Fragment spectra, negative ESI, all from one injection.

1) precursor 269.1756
269.1768;100 <precursor>
59.0138;79 <C2H3O2->
143.0709;69 <C7H11O3- loss of C8H14O>
84.9711;57
-> Best ion formula, uncertain: C15H25O4-. The spectrum may be mixed. Observed at 18.0 min. Collision energy 30.

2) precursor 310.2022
98.0249;100 <C4H4NO2->
113.2782;36
-> Best ion formula, uncertain: C17H28NO4-. Another ion of the same compound would help confirm this. Observed at 18.0 min. Collision energy 30.

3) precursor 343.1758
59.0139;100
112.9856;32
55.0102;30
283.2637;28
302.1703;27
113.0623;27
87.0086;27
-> Best ion formula, uncertain: C17H27O7-. The spectrum may be mixed. Observed at 18.0 min. Collision energy 30.

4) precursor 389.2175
59.0138;100 <C2H3O2->
128.1651;2
173.5757;2
-> Composition C19H33O8-; not identified further. A better scan would help confirm this. The spectrum may be mixed. Observed at 18.0 min. Collision energy 30.

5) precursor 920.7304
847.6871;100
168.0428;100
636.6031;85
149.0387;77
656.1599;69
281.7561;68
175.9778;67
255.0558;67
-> Best ion formula, uncertain: C51H100NO12-. What was isolated is the M+2 isotope of that ion. Observed at 18.0 min. Collision energy 30.

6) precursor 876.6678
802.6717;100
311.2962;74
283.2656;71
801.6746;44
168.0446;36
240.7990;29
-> Best ion formula, uncertain: C48H95NO10P-. Observed at 18.0 min. Collision energy 30.

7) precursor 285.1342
59.0138;100 <C2H3O2->
121.0296;95 <C7H5O2- loss of C7H16O4>
203.0323;28
87.0091;27 <C3H3O3- loss of C11H18O3>
225.8827;25
61.9663;23
116.0325;22
114.1428;21
-> Composition C14H21O6-; not identified further. A better scan would help confirm this. The spectrum may be mixed. Observed at 18.0 min. Collision energy 30.

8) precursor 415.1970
59.0138;100 <C2H3O2->
57.5869;23
103.1869;23
87.0090;23 <C3H3O3->
138.5649;20
86.8821;18
-> Best ion formula, uncertain: C20H31O9-. The spectrum may be mixed. Observed at 18.0 min. Collision energy 30.

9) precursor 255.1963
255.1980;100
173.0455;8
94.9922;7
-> Best ion formula, uncertain: C15H27O3-. A better scan would help confirm this. The spectrum may be mixed. Observed at 18.0 min. Collision energy 30.

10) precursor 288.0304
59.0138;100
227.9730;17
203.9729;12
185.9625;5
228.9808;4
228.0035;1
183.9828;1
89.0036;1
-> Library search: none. Tentative formulas, best first: C7H15NO7PS- (91% of fragment height). The spectrum may be mixed. Observed at 18.0 min. Collision energy 30.

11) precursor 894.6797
466.4276;100 <C29H56NO3->
858.7006;85
279.2344;56
119.0346;54 <C4H7O4->
438.4001;43
353.3462;28
179.0567;28 <C6H11O6->
648.9965;27
101.0246;26 <C4H5O3->
373.4135;24
135.1557;24
-> Probably HexCer 43:0;O4, C49H97NO10, as [M+Cl]-. Observed at 18.0 min. Collision energy 30.

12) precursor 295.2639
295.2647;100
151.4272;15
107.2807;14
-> Composition C19H35O2-; not identified further. Possibly formed in the source. The spectrum may be mixed. Observed at 18.0 min. Collision energy 30.

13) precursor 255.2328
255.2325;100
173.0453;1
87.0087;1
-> Best ion formula, uncertain: C16H31O2-. A better scan would help confirm this. Observed at 18.0 min. Collision energy 30.

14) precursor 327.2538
327.2552;100 <precursor>
59.0138;67 <C2H3O2->
87.0088;33 <C3H3O3->
195.2005;22
50.9461;21
88.0777;21
-> Best ion formula, uncertain: C19H35O4-. The spectrum may be mixed. Observed at 18.0 min. Collision energy 30.

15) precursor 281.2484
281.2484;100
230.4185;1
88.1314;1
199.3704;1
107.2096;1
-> Best ion formula, uncertain: C18H33O2-. A better scan would help confirm this. Observed at 18.0 min. Collision energy 30.

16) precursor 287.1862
59.0138;100 <C2H3O2->
227.9734;14
203.9729;12
185.9633;5
228.9806;5
175.1056;2
113.0612;2
-> Best ion formula, uncertain: C15H27O5-. Another ion of the same compound would help confirm this. The spectrum may be mixed. Observed at 18.0 min. Collision energy 30.

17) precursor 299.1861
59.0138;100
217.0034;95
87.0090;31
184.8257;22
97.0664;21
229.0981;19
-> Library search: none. Formula: undetermined. The spectrum may be mixed. Observed at 18.0 min. Collision energy 30.

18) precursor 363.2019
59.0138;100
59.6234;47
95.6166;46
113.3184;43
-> Composition C17H31O8-; not identified further. A better scan would help confirm this. Much of the strong signal is not assigned to this ion. The spectrum may be mixed. Observed at 18.0 min. Collision energy 30.

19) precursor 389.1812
59.0138;100 <C2H3O2->
87.0087;3
369.2819;2
104.1323;2
97.0663;2
-> Best ion formula, uncertain: C18H29O9-. The spectrum may be mixed. Observed at 18.0 min. Collision energy 30.

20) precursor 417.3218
59.0138;100 <C2H3O2->
97.0659;13 <C6H9O->
62.7847;10
146.4144;10
-> Composition C23H45O6-; not identified further. A better scan would help confirm this. The spectrum may be mixed. Observed at 18.0 min. Collision energy 30.

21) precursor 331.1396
59.0137;100 <C2H3O2->
271.1191;16 <C13H19O6- loss of C2H4O2>
87.0084;10 <C3H3O3->
62.4298;7
110.2386;7
50.7239;7
60.7914;7
-> Composition C15H23O8-; not identified further. Observed at 18.0 min. Collision energy 30.

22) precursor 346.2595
59.0138;100 <C2H3O2->
160.0333;15
202.2345;13
303.3518;12
260.7270;12
253.0087;11
212.8237;11
-> Best ion formula, uncertain: C18H36NO5-. The spectrum may be mixed. Observed at 18.0 min. Collision energy 30.

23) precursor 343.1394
59.0138;100 <C2H3O2->
87.0088;29 <C3H3O3->
112.9856;28
343.1364;26 <precursor>
63.9753;22
-> Best ion formula, uncertain: C16H23O8-. A better scan would help confirm this. The spectrum may be mixed. Observed at 18.0 min. Collision energy 30.

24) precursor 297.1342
121.0297;100 <C7H5O2- loss of C8H16O4>
59.0139;95 <C2H3O2->
215.0923;73 <C10H15O5- loss of C5H6O>
102.0837;72
104.0466;70
-> Best ion formula, uncertain: C15H21O6-. A better scan would help confirm this. The spectrum may be mixed. Observed at 18.0 min. Collision energy 30.

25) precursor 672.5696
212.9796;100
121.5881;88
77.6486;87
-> Composition C40H79ClNO4-; not identified further. Another ion of the same compound would help confirm this. Much of the strong signal is not assigned to this ion. Observed at 18.0 min. Collision energy 30.

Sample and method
Sample origin: Caenorhabditis elegans
Instrument: Thermo Orbitrap ID-X Tribrid
Method: negative mode lipidomics, C18
Genotype: wild type
Time: day 1 adult
Material: whole worms (day 1 adults)
Medium: NGM plates with OP50, 51 mM NaCl
Run details: sample source: C.Elegans tissue
Title: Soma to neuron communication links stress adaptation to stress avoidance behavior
